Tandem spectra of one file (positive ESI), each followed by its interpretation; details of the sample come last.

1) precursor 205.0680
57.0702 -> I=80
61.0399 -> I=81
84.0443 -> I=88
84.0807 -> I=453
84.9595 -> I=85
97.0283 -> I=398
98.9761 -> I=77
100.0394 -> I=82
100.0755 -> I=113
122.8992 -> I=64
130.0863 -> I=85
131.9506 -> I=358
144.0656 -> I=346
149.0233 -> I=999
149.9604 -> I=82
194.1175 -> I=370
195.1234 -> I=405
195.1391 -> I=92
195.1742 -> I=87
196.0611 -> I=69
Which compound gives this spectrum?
Low-mass fragments fit 100.0755 C5H10NO+, 100.0394 C4H6NO2+, 84.0807 C5H10N+, 84.0443 C4H6NO+. Possible markers: 84.0807 (lysine or pipecolate immonium).

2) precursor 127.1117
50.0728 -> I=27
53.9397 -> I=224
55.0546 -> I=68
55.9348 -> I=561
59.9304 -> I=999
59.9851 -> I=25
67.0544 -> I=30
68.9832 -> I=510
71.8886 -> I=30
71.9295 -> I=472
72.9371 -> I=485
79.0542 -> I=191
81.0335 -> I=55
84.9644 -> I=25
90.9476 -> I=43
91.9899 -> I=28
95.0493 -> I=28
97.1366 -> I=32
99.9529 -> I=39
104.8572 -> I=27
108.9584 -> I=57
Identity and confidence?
Low-mass fragments fit 55.0546 C4H7+.

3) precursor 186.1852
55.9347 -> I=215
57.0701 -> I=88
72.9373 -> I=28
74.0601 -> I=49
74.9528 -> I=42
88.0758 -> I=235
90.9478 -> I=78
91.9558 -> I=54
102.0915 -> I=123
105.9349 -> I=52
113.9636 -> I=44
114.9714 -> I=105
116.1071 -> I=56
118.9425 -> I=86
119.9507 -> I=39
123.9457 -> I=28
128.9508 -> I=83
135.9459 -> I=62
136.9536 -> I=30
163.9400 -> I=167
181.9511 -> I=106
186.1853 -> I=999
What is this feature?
Tentatively undecanamide, CCCCCCCCCCC(N)=O or a related isomer (C11H23NO, [M+H]+).
